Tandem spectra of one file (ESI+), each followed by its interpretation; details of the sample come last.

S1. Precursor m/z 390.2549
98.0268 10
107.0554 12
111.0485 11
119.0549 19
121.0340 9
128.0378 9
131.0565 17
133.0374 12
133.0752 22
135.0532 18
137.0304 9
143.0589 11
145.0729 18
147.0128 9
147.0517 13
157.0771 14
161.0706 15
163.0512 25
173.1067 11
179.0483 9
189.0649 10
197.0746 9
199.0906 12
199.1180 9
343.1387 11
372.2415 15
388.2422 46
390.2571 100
Not annotated. Retention time: 30 s.

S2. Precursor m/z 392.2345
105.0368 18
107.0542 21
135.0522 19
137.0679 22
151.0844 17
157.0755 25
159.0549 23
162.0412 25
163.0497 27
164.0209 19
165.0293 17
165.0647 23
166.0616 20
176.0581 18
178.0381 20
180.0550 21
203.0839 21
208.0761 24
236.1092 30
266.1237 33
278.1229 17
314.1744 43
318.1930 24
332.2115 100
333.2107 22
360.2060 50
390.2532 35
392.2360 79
Mass differences fit C2H4O2 to 332.2115. Fragments with one fitting formula: 162.0412 C6H4N5O+, 157.0755 C10H9N2+. Retention time: 58 s.

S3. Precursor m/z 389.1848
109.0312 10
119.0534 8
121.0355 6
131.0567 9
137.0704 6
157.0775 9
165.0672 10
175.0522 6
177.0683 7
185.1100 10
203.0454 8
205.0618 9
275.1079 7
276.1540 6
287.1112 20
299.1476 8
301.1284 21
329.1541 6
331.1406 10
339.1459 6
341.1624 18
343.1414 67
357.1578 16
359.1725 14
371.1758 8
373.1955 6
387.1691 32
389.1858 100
Mass differences fit CH2O to 359.1725, CH4O to 357.1578, C2H6O to 343.1414. Retention time: 49 s.

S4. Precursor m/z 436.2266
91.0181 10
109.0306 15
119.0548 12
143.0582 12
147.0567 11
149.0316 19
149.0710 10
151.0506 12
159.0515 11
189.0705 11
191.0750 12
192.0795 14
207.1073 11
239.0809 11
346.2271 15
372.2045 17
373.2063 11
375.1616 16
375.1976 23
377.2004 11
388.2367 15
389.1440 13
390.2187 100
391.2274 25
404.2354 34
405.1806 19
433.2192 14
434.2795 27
Likely Fosinoprilat, O=C(O)C1CC(C2CCCCC2)CN1C(=O)CP(=O)(O)CCCCc1ccccc1 (C23H34NO5P, [M+H]+). Retention time: 39 s.

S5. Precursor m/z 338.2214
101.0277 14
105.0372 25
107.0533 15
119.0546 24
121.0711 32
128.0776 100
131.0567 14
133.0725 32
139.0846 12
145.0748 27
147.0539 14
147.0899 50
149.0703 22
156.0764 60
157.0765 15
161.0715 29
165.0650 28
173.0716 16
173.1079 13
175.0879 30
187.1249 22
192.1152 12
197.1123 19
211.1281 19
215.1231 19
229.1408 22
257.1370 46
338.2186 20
Fragments with one fitting formula: 157.0765 C10H9N2+. Retention time: 47 s.

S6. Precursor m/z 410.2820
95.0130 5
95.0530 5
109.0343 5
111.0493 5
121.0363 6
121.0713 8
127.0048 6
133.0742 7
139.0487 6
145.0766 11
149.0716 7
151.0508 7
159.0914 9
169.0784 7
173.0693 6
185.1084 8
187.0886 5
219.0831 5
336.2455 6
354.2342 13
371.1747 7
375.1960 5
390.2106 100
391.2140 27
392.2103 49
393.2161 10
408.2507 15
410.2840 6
Fragments with one fitting formula: 95.0130 C5H3O2+. Retention time: 55 s.

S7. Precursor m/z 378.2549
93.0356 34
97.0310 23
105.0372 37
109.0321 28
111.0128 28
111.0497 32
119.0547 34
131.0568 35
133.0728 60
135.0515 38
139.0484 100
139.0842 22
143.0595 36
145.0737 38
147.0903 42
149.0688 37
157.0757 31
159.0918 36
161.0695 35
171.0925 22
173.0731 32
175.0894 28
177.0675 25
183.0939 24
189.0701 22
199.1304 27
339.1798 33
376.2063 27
Fragments with one fitting formula: 157.0757 C10H9N2+. Retention time: 53 s.

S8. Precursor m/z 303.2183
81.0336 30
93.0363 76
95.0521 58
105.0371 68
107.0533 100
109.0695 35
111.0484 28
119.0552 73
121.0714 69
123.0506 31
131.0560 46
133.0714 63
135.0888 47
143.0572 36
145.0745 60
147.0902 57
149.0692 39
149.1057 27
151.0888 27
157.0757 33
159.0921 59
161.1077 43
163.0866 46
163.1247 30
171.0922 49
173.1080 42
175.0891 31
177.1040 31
Fragments with one fitting formula: 161.1077 C10H13N2+, 157.0757 C10H9N2+, 81.0336 C5H5O+. Retention time: 42 s.

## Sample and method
Source: Sarcophyton glaucum
Instrument: maXis
Material: soft coral crude extract
Setting: Turtle Cove
Strain: S. glaucum clade D
Extract: dichloromethane-methanol (1:1)
Method: C18 reverse phase, ESI positive, maXis
Latitude and longitude as deposited: 7.08 N, 134.26 E
Study: Sarcophyton coral samples from Palau
